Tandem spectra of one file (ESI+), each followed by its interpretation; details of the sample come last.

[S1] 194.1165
{"peak_list": [[107.049,26,"C7H7O+ loss of C4H9NO"],[107.062,6],[107.072,6],[108.054,7],[120.084,4],[121.075,4],[121.086,6],[134.048,5],[134.060,18,"C8H8NO+ loss of C3H8O"],[134.959,4],[135.044,100,"C8H7O2+ loss of C3H9N"],[136.036,5],[136.050,14],[148.076,14,"C9H10NO+ loss of C2H6O"],[151.053,12],[151.063,40],[152.067,6],[166.066,4],[166.086,31,"C9H12NO2+ loss of C2H4"],[167.089,14],[179.095,30],[194.117,19,"C11H16NO2+ (precursor)"]]}
C11H16NO2+; most likely C11H15NO2 as [M+H]+. No structure assigned. Retention 408 s.

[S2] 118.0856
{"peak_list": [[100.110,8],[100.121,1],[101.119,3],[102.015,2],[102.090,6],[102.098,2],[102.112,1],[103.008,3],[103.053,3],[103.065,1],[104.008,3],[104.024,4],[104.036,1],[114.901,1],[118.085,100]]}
Tentative composition C5H12NO2+. A better scan would help confirm this. Retention 538 s.

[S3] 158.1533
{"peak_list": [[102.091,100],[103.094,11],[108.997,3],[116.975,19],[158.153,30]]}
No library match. Ranked ion formulas (unconfirmed): C9H20NO+ 0.41. Mass differences fit C4H8 to 102.091. Retention 339 s.

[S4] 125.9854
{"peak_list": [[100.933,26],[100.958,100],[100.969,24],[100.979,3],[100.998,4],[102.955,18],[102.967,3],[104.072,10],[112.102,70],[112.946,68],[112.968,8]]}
Reads as inorganic or metal-containing ion. Retention 549 s.

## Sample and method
Study organism: Environmental
Acquired on: Agilent 6545 LC/Q-TOF
Study design: Ex vivo communities derived from human microbiome samples were incubated with a range of drugs to study microbial drug metabolism. Runs cover drug incubations in several donor communities and in GAM medium with each drug.
Material: ex vivo human gut microbiome community
Project: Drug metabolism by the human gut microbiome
